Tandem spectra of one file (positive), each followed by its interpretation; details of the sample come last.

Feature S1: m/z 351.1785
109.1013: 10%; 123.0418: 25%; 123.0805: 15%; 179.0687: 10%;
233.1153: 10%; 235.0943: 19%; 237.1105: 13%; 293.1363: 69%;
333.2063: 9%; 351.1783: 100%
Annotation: Ion C17H28NaO6+, likely [M+Na]+ of C17H28O6; structure open. This scan alone may not settle the call. Estimated probability 0.82. RT = 588 s.
Peaks:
- 351.1783 precursor
- 293.1363 C14H22NaO5+ (loss of C3H6O)
- 237.1105 C11H18NaO4+ (loss of C6H10O2)
- 235.0943 C11H16NaO4+ (loss of C6H12O2)
- 233.1153 C12H18NaO3+ (loss of C5H10O3)
- 179.0687 C8H12NaO3+ (loss of C9H16O3)
- 123.0418 C5H8NaO2+
- 109.1013 C8H13+

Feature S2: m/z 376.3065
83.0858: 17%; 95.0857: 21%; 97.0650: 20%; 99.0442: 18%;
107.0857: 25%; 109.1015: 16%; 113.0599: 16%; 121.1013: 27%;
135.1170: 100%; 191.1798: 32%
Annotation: Ion C20H42NO5+, likely [M+NH4]+ of C20H38O5; structure open. Estimated probability 0.86. RT = 585 s.
Peaks:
- 191.1798 C14H23+ (loss of C6H19NO5)
- 135.1170 C10H15+
- 121.1013 C9H13+
- 113.0599 C6H9O2+
- 109.1015 C8H13+
- 107.0857 C8H11+
- 99.0442 C5H7O2+
- 97.0650 C6H9O+
- 95.0857 C7H11+
- 83.0858 C6H11+

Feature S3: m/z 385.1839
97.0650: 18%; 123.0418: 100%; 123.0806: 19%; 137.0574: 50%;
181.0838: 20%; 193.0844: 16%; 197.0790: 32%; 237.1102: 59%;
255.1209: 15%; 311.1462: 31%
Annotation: Ion formula probably C17H30NaO8+. Estimated probability 0.62. RT = 567 s.
Peaks:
- 311.1462 C14H24NaO6+ (loss of C3H6O2)
- 255.1209 C11H20NaO5+ (loss of C6H10O3)
- 237.1102 C11H18NaO4+ (loss of C6H12O4)
- 197.0790 C8H14NaO4+ (loss of C9H16O4)
- 193.0844 C9H14NaO3+ (loss of C8H16O5)
- 181.0838 C8H14NaO3+
- 137.0574 C6H10NaO2+
- 123.0418 C5H8NaO2+
- 97.0650 C6H9O+

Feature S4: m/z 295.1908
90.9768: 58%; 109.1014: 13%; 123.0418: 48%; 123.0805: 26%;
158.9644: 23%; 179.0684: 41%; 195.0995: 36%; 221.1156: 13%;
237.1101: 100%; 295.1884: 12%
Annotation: Ion formula probably C17H27O4+. RT = 579 s

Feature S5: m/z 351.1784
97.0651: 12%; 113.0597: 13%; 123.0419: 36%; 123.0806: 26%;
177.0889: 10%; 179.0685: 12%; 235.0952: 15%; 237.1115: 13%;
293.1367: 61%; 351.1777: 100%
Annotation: Ion C17H28NaO6+, likely [M+Na]+ of C17H28O6; structure open. This scan alone may not settle the call. Estimated probability 0.82. RT = 565 s.
Peaks:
- 351.1777 precursor
- 293.1367 C14H22NaO5+ (loss of C3H6O)
- 237.1115 C13H17O4+ (loss of C4H11NaO2)
- 235.0952 C11H16NaO4+ (loss of C6H12O2)
- 179.0685 C8H12NaO3+ (loss of C9H16O3)
- 177.0889 C9H14NaO2+ (loss of C8H14O4)
- 123.0419 C5H8NaO2+
- 113.0597 C6H9O2+
- 97.0651 C6H9O+

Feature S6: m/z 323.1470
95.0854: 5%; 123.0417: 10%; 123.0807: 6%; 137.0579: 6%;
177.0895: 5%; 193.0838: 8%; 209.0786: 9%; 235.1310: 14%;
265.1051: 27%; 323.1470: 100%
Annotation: Ion C15H24NaO6+, likely [M+Na]+ of C15H24O6; structure open. Estimated probability 0.84. RT = 587 s.
Peaks:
- 323.1470 precursor
- 265.1051 C12H18NaO5+ (loss of C3H6O)
- 235.1310 C12H20NaO3+ (loss of C3H4O3)
- 209.0786 C9H14NaO4+ (loss of C6H10O2)
- 193.0838 C9H14NaO3+ (loss of C6H10O3)
- 177.0895 C9H14NaO2+ (loss of C6H10O4)
- 137.0579 C6H10NaO2+ (loss of C9H14O4)
- 123.0417 C5H8NaO2+
- 95.0854 C7H11+

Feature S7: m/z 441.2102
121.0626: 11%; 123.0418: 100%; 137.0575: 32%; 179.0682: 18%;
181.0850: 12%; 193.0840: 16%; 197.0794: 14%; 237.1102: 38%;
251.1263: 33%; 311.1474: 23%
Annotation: Ion C20H34NaO9+, likely [M+Na]+ of C20H34O9; structure open. Estimated probability 0.86. RT = 563 s.
Peaks:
- 311.1474 C14H24NaO6+ (loss of C6H10O3)
- 251.1263 C12H20NaO4+ (loss of C8H14O5)
- 237.1102 C11H18NaO4+
- 197.0794 C8H14NaO4+
- 193.0840 C9H14NaO3+
- 179.0682 C8H12NaO3+
- 137.0575 C6H10NaO2+
- 123.0418 C5H8NaO2+
- 121.0626 C6H10NaO+

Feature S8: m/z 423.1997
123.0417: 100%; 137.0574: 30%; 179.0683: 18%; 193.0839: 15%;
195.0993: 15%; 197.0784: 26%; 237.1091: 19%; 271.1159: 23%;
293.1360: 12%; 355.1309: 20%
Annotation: Candidate ion formulas, none certain: C20H32NaO8+ (81% of fragment height). RT = 583 s

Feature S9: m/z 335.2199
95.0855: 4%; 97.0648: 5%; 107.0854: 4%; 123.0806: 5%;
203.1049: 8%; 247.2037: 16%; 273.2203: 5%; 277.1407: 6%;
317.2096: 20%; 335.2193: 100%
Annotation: Ion C18H32NaO4+, likely [M+Na]+ of C18H32O4; structure open. Estimated probability 0.76. RT = 580 s.
Peaks:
- 335.2193 precursor
- 317.2096 C18H30NaO3+ (loss of H2O)
- 277.1407 C14H22NaO4+ (loss of C4H10)
- 273.2203 C17H30NaO+ (loss of CH2O3)
- 247.2037 C15H28NaO+ (loss of C3H4O3)
- 203.1049 C11H16NaO2+ (loss of C7H16O2)
- 107.0854 C8H11+
- 97.0648 C6H9O+
- 95.0855 C7H11+

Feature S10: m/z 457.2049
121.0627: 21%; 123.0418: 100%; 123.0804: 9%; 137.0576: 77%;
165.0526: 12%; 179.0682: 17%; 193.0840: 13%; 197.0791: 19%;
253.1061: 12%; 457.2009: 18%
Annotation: Ion C20H34NaO10+, likely [M+Na]+ of C20H34O10; structure open. Estimated probability 0.88. RT = 574 s.
Peaks:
- 457.2009 precursor
- 197.0791 C8H14NaO4+
- 193.0840 C9H14NaO3+
- 179.0682 C8H12NaO3+
- 165.0526 C7H10NaO3+
- 137.0576 C6H10NaO2+
- 123.0418 C5H8NaO2+
- 121.0627 C6H10NaO+

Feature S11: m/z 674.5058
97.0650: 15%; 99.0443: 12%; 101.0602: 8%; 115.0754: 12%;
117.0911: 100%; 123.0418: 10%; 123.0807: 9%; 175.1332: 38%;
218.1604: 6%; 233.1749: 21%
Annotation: Tentatively PPG (11), CC(O)COC(C)COC(C)COC(C)COC(C)COC(C)COC(C)COC(C)COC(C)COC(C)COC(C)CO (C33H68O12, [M+NH4]+). Estimated probability 0.69. RT = 576 s.
Peaks:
- 233.1749 C12H25O4+
- 175.1332 C9H19O3+
- 117.0911 C6H13O2+
- 115.0754 C6H11O2+
- 101.0602 C5H9O2+
- 99.0443 C5H7O2+
- 97.0650 C6H9O+
Possible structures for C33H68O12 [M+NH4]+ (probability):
- PPG (11), CC(O)COC(C)COC(C)COC(C)COC(C)COC(C)COC(C)COC(C)COC(C)COC(C)COC(C)CO: 0.69
- something else: 0.31

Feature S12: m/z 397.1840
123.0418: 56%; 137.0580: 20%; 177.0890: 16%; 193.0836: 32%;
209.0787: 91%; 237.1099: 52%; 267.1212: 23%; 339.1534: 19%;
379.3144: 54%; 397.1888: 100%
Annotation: Unknown. RT = 577 s

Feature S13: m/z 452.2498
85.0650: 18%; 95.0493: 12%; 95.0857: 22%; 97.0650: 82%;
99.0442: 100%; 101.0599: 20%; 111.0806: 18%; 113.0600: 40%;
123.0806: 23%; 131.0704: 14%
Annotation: Ion C20H38NO10+, likely [M+NH4]+ of C20H34O10; structure open. Estimated probability 0.76. RT = 580 s.
Peaks:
- 131.0704 C6H11O3+
- 113.0600 C6H9O2+
- 111.0806 C7H11O+
- 101.0599 C5H9O2+
- 99.0442 C5H7O2+
- 97.0650 C6H9O+
- 95.0857 C7H11+
- 95.0493 C6H7O+
- 85.0650 C5H9O+

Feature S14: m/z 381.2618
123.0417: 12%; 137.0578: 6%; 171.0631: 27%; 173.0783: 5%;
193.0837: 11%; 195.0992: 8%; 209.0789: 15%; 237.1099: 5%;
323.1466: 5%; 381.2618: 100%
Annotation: Ion formula probably C20H38NaO5+. Estimated probability 0.67. RT = 581 s.
Peaks:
- 381.2618 precursor
- 237.1099 C11H18NaO4+ (loss of C9H20O)
- 209.0789 C9H14NaO4+ (loss of C11H24O)
- 195.0992 C9H16NaO3+ (loss of C11H22O2)
- 193.0837 C9H14NaO3+ (loss of C11H24O2)
- 173.0783 C6H14NaO4+
- 171.0631 C6H12NaO4+
- 137.0578 C6H10NaO2+
- 123.0417 C5H8NaO2+

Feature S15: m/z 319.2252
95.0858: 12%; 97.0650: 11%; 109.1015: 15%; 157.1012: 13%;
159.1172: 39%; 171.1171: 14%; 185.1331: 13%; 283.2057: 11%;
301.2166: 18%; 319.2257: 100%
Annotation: Ion formula probably C18H32NaO3+. Another ion of the same compound would help confirm this. Estimated probability 0.81. RT = 591 s.
Peaks:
- 319.2257 precursor
- 171.1171 C13H15+ (loss of C5H17NaO3)
- 159.1172 C12H15+ (loss of C6H17NaO3)
- 157.1012 C12H13+ (loss of C6H19NaO3)
- 109.1015 C8H13+
- 97.0650 C6H9O+
- 95.0858 C7H11+

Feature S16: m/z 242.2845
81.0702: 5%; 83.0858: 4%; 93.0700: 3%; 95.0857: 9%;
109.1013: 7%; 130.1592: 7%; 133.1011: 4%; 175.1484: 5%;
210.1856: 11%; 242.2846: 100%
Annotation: Ion formula probably C16H36N+. RT = 562 s

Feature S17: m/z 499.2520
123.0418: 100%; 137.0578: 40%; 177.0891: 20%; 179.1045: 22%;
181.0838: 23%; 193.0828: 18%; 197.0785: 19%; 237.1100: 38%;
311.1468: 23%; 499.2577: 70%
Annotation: Candidate ion formulas, none certain: C23H40NaO10+ (83% of fragment height). RT = 586 s

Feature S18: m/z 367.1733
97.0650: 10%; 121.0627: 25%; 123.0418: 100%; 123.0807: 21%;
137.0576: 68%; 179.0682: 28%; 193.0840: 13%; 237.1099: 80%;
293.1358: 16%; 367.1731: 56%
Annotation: Ion C17H28NaO7+, likely [M+Na]+ of C17H28O7; structure open. Estimated probability 0.81. RT = 569 s.
Peaks:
- 367.1731 precursor
- 293.1358 C14H22NaO5+ (loss of C3H6O2)
- 237.1099 C11H18NaO4+ (loss of C6H10O3)
- 193.0840 C9H14NaO3+ (loss of C8H14O4)
- 179.0682 C8H12NaO3+ (loss of C9H16O4)
- 137.0576 C6H10NaO2+
- 123.0418 C5H8NaO2+
- 121.0627 C6H10NaO+
- 97.0650 C6H9O+

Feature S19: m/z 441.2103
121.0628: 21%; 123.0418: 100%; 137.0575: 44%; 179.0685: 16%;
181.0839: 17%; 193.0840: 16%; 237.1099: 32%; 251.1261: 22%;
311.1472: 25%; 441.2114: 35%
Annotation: Ion C20H34NaO9+, likely [M+Na]+ of C20H34O9; structure open. Estimated probability 0.86. RT = 587 s.
Peaks:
- 441.2114 precursor
- 311.1472 C14H24NaO6+ (loss of C6H10O3)
- 251.1261 C12H20NaO4+ (loss of C8H14O5)
- 237.1099 C11H18NaO4+
- 193.0840 C9H14NaO3+
- 181.0839 C8H14NaO3+
- 179.0685 C8H12NaO3+
- 137.0575 C6H10NaO2+
- 123.0418 C5H8NaO2+
- 121.0628 C6H10NaO+

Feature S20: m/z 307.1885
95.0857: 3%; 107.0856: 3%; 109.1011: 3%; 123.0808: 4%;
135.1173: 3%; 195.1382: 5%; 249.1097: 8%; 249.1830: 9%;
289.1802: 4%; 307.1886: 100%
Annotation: Ion C16H28NaO4+, likely [M+Na]+ of C16H28O4; structure open. Estimated probability 0.79. RT = 585 s.
Peaks:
- 307.1886 precursor
- 249.1830 C14H26NaO2+ (loss of C2H2O2)
- 249.1097 C12H18NaO4+ (loss of C4H10)
- 195.1382 C12H19O2+ (loss of C4H9NaO2)
- 135.1173 C10H15+ (loss of C6H13NaO4)
- 109.1011 C8H13+ (loss of C8H15NaO4)
- 107.0856 C8H11+
- 95.0857 C7H11+

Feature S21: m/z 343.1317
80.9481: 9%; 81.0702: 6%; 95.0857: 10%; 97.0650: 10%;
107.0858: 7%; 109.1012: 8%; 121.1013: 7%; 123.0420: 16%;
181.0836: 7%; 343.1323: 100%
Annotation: By mass alone: 121.1013 C9H13+, 109.1012 C8H13+, 107.0858 C8H11+, 97.0650 C6H9O+, 95.0857 C7H11+, 81.0702 C6H9+. RT = 588 s

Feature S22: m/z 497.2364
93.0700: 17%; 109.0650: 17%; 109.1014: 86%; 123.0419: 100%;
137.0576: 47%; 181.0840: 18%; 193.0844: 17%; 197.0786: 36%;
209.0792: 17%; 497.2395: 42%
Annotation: Ion formula probably C23H38NaO10+. Estimated probability 0.56. RT = 579 s.
Peaks:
- 497.2395 precursor
- 209.0792 C9H14NaO4+
- 197.0786 C8H14NaO4+
- 193.0844 C9H14NaO3+
- 181.0840 C8H14NaO3+
- 137.0576 C6H10NaO2+
- 123.0419 C5H8NaO2+
- 109.1014 C8H13+
- 109.0650 C7H9O+
- 93.0700 C7H9+

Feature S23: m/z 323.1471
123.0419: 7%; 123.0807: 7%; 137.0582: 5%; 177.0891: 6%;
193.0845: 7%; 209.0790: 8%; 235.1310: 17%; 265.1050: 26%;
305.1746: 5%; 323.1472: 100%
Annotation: Ion C15H24NaO6+, likely [M+Na]+ of C15H24O6; structure open. Estimated probability 0.84. RT = 566 s.
Peaks:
- 323.1472 precursor
- 265.1050 C12H18NaO5+ (loss of C3H6O)
- 235.1310 C12H20NaO3+ (loss of C3H4O3)
- 209.0790 C9H14NaO4+ (loss of C6H10O2)
- 193.0845 C9H14NaO3+ (loss of C6H10O3)
- 177.0891 C9H14NaO2+ (loss of C6H10O4)
- 137.0582 C6H10NaO2+ (loss of C9H14O4)
- 123.0419 C5H8NaO2+

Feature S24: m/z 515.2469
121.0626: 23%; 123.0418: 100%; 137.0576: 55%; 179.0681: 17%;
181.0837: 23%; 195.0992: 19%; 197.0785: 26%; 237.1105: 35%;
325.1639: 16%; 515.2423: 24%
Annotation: Ion C23H40NaO11+, likely [M+Na]+ of C23H40O11; structure open. Estimated probability 0.74. RT = 584 s.
Peaks:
- 515.2423 precursor
- 237.1105 C11H18NaO4+
- 197.0785 C8H14NaO4+
- 195.0992 C9H16NaO3+
- 181.0837 C8H14NaO3+
- 179.0681 C8H12NaO3+
- 137.0576 C6H10NaO2+
- 123.0418 C5H8NaO2+
- 121.0626 C6H10NaO+

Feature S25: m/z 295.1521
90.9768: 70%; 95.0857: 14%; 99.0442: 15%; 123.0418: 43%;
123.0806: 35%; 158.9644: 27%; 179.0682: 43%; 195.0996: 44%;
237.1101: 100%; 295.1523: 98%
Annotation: Ion formula probably C14H24NaO5+. Estimated probability 0.58. RT = 588 s.
Peaks:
- 295.1523 precursor
- 237.1101 C11H18NaO4+ (loss of C3H6O)
- 195.0996 C9H16NaO3+ (loss of C5H8O2)
- 179.0682 C8H12NaO3+ (loss of C6H12O2)
- 123.0418 C5H8NaO2+ (loss of C9H16O3)
- 99.0442 C5H7O2+ (loss of C9H17NaO3)
- 95.0857 C7H11+

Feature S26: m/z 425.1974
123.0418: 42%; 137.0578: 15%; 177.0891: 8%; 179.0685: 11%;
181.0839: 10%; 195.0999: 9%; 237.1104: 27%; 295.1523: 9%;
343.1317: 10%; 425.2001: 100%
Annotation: No annotation. RT = 583 s

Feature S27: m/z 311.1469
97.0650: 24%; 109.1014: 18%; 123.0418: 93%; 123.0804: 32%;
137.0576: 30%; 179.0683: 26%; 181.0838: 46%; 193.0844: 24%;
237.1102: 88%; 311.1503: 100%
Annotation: By mass alone: 109.1014 C8H13+, 97.0650 C6H9O+. RT = 573 s

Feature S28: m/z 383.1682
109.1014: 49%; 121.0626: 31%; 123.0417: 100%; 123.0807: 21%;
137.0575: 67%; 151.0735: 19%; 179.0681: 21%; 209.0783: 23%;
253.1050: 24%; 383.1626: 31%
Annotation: Ion C17H28NaO8+, likely [M+Na]+ of C17H28O8; structure open. Estimated probability 0.79. RT = 566 s.
Peaks:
- 253.1050 C11H18NaO5+ (loss of C6H10O3)
- 209.0783 C9H14NaO4+ (loss of C8H14O4)
- 179.0681 C8H12NaO3+
- 151.0735 C7H12NaO2+
- 137.0575 C6H10NaO2+
- 123.0417 C5H8NaO2+
- 121.0626 C6H10NaO+
- 109.1014 C8H13+

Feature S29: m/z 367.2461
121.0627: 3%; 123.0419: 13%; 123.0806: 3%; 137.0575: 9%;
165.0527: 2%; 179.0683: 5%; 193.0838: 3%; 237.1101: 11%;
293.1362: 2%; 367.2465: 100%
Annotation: Ion C19H36NaO5+, likely [M+Na]+ of C19H36O5; structure open. Estimated probability 0.89. RT = 578 s.
Peaks:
- 367.2465 precursor
- 237.1101 C11H18NaO4+ (loss of C8H18O)
- 193.0838 C9H14NaO3+ (loss of C10H22O2)
- 179.0683 C8H12NaO3+ (loss of C11H24O2)
- 165.0527 C7H10NaO3+
- 137.0575 C6H10NaO2+
- 123.0419 C5H8NaO2+
- 121.0627 C6H10NaO+

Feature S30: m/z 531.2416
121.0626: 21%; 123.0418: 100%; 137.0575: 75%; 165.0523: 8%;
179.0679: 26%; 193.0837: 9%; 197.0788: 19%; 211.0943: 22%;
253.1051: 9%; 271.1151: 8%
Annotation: Candidate ion formulas, none certain: C23H40NaO12+ (97% of fragment height). RT = 575 s

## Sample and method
Source given for the study: environmental samples
MS platform: Q Exactive
Study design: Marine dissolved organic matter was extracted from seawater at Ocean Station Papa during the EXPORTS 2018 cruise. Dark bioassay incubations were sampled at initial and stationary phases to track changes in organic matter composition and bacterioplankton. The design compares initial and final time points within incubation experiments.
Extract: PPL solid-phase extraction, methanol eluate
Setting: dark incubation experiment
Material: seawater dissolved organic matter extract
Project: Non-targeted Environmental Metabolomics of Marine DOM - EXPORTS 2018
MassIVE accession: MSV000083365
